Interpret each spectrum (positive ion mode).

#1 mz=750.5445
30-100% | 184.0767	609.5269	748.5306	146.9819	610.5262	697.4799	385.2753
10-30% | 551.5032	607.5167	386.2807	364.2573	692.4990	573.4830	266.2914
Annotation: Precursor loses C2H8NO4P to 609.5269. Best ion formula, uncertain: C43H77NO7P+. (p = 0.70). tR 11.5 min.

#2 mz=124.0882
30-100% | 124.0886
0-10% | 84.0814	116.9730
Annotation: Ion C6H10N3+, likely [M+H]+ of C6H9N3; structure open. A better scan would help confirm this. (p = 0.71). tR 11.6 min.
Candidates for C6H9N3 [M+H]+, with the chance of each: benzene-1,3,5-triamine, Nc1cc(N)cc(N)c1, p=0.23; something else, p=0.77

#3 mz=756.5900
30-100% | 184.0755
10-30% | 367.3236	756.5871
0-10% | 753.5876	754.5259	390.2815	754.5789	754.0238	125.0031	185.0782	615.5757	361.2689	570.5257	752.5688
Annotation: Best ion formula, uncertain: C43H83NO7P+. Class: Glycerophospholipids. (p = 0.81). tR 10.3 min.

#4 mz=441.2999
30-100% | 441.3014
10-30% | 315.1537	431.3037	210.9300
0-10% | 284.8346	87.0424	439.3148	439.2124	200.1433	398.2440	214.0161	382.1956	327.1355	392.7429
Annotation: The ion is C26H42NaO4+. Another ion of the same compound would help confirm this. tR 10.0 min.

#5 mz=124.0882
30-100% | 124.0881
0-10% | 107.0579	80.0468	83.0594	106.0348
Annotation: Best ion formula, uncertain: C6H10N3+. tR 11.6 min.

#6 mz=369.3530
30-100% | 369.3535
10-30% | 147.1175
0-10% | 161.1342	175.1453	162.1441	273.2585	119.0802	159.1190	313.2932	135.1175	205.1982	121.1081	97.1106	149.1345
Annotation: Precursor loses C4H8 to 313.2932. Main product ions: 273.2585 C20H33+, 161.1342 C12H17+, 147.1175 C11H15+. The ion is C27H45+. tR 11.3 min.

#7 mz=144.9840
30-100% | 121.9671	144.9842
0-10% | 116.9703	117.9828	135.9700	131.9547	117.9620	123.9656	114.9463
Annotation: Reads as inorganic or metal-containing ion. A better scan would help confirm this. (p = 0.77). tR 11.3 min.

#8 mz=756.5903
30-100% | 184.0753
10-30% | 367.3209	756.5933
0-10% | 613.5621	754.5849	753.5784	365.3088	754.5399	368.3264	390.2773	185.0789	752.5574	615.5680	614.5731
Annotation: Fragments: 613.5621 C41H73O3+, 367.3209 C23H43O3+, 365.3088 C23H41O3+. Best ion formula, uncertain: C43H83NO7P+. (p = 0.81). tR 10.6 min.

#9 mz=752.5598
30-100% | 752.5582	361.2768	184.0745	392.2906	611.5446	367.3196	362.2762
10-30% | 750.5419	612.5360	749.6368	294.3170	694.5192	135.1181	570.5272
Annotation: Precursor loses C2H8NO4P to 611.5446. Peaks explained: 361.2768 C23H37O3+, 184.0745 C5H15NO4P+. Best ion formula, uncertain: C43H79NO7P+. Class: Glycerophospholipids. (p = 0.87). tR 10.0 min.

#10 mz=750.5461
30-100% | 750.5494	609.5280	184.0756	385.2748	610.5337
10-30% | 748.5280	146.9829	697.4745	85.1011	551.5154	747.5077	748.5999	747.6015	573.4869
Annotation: Precursor loses C2H8NO4P to 609.5280. The ion is C43H77NO7P+. (p = 0.93). tR 11.6 min.

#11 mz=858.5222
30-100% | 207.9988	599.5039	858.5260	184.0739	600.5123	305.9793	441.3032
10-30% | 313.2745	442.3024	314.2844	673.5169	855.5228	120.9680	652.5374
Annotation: Tentatively the lipid PS 40:6 (C46H78NO10P, [M+Na]+). A better scan would help confirm this. (p = 0.64). tR 9.9 min.

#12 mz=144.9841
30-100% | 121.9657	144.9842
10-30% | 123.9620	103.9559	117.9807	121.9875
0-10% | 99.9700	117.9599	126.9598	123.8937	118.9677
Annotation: Reads as inorganic or metal-containing ion. (p = 0.80). tR 11.3 min.

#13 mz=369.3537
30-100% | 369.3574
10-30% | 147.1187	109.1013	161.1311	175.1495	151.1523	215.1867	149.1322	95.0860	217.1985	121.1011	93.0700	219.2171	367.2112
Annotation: Assigned ions: 175.1495 C13H19+, 149.1322 C11H17+, 147.1187 C11H15+, 109.1013 C8H13+. Best ion formula, uncertain: C27H45+. tR 11.3 min.

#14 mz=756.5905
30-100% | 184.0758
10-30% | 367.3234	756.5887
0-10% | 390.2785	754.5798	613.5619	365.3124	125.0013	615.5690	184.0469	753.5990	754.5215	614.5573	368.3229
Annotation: Main product ions: 613.5619 C41H73O3+, 367.3234 C23H43O3+, 125.0013 C2H6O4P+. Best ion formula, uncertain: C43H83NO7P+. (p = 0.81). tR 10.7 min.

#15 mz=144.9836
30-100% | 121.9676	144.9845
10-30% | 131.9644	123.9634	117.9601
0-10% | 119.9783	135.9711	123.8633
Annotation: Best ion formula, uncertain: C5H2N2NaS+. A better scan would help confirm this. Much of the strong signal is not assigned to this ion. tR 10.7 min.

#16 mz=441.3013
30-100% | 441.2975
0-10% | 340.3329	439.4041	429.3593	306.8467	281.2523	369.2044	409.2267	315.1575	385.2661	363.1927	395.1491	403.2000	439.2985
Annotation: Best ion formula, uncertain: C26H42NaO4+. Another ion of the same compound would help confirm this. tR 10.1 min.

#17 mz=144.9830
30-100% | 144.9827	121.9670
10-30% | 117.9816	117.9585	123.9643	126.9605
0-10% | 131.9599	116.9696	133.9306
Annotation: Reads as inorganic or metal-containing ion. (p = 0.80). tR 11.2 min.

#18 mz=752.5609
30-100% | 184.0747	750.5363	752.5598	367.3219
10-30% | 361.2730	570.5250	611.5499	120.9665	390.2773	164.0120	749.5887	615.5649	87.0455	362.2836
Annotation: Precursor loses C2H8NO4P to 611.5499. Fragments: 611.5499 C41H71O3+, 390.2773 C20H41NO4P+, 367.3219 C23H43O3+, 361.2730 C23H37O3+, 184.0747 C5H15NO4P+, 164.0120 C4H7NO4P+. Ion C43H79NO7P+, likely [M+H]+ of C43H78NO7P; structure open. (p = 0.74). tR 10.3 min.

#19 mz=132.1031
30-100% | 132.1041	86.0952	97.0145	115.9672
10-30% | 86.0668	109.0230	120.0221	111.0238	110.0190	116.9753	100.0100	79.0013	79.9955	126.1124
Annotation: The ion is C6H14NO2+. Much of the strong signal is not assigned to this ion. tR 10.2 min.

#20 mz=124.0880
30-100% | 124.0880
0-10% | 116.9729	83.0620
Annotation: The ion is C6H10N3+. A better scan would help confirm this. tR 10.5 min.

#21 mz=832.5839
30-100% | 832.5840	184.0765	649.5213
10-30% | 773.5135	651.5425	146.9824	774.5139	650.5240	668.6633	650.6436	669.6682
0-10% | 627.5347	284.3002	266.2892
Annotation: Precursor loses C3H9N to 773.5135. Main product ions: 773.5135 C43H75NaO8P+, 146.9824 C2H5NaO4P+. Best ion formula, uncertain: C46H84NNaO8P+. (p = 0.61). tR 11.5 min.

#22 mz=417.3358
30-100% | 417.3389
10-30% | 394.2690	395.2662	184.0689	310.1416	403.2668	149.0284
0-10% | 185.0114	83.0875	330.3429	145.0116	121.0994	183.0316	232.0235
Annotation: Best ion formula, uncertain: C27H45O3+. A better scan would help confirm this. tR 10.4 min.

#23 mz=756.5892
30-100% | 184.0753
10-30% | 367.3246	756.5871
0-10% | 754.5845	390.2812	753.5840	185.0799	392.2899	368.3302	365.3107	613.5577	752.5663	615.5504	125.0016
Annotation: Best ion formula, uncertain: C43H83NO7P+. (p = 0.81). tR 10.6 min.

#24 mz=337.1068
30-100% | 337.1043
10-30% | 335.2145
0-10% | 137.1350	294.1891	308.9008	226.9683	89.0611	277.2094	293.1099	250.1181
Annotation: Small ions: 137.1350 C10H17+, 89.0611 C4H9O2+. Commonly read as 89.0611 (polyethylene glycol unit), though other structures fit. tR 10.2 min.

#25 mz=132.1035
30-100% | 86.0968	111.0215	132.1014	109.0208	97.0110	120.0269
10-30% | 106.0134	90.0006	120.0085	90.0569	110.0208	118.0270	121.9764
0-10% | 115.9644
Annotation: Precursor loses C3H6 to 90.0569. Small ions: 90.0569 C3H8NO2+, 86.0968 C5H12N+. Commonly read as 86.0968 (leucine or isoleucine immonium), though other structures fit. tR 11.3 min.

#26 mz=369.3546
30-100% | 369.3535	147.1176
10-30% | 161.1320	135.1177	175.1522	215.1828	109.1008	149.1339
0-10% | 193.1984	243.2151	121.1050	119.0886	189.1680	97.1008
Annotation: Peaks explained: 147.1176 C11H15+, 135.1177 C10H15+. [M+H-H2O]+ of C27H46O; a weak lead is Cholesterol, CC(C)CCCC(C)C1CCC2C3CC=C4CC(O)CCC4(C)C3CCC12C or something close to it. (p = 0.58). tR 11.3 min.
Candidates for C27H46O [M+H-H2O]+, with the chance of each: Cholesterol, CC(C)CCCC(C)C1CCC2C3CC=C4CC(O)CCC4(C)C3CCC12C, p=0.29; something else, p=0.71

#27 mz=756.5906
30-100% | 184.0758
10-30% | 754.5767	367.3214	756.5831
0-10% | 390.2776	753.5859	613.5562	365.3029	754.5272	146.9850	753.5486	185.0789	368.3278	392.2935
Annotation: Fragment formulas: 390.2776 C20H41NO4P+, 367.3214 C23H43O3+. Ion C43H83NO7P+, likely [M+H]+ of C43H82NO7P; structure open. Class: Glycerophospholipids. (p = 0.78). tR 10.8 min.

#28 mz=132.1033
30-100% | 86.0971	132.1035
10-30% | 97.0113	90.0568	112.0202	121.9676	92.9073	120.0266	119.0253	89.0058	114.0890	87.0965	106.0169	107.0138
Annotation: Precursor loses C3H6 to 90.0568, CH2O2 to 86.0971. Main product ions: 90.0568 C3H8NO2+, 86.0971 C5H12N+. Ion C6H14NO2+, likely [M+H]+ of C6H13NO2; structure open. tR 11.3 min.

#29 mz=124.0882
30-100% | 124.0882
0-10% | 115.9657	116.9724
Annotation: Best ion formula, uncertain: C6H10N3+. A better scan would help confirm this. tR 9.9 min.

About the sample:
Organism or sample type: Mus musculus
Mass spectrometer: maXis
Preparation in this study: Tissue and biofluid extracts analysed by LC-MS/MS on a Bruker maXis qTOF; dilution series and pooled mixes included as quality controls.
Sample metadata: treatment: poly I:C, Streptococcus; material: brain
Title: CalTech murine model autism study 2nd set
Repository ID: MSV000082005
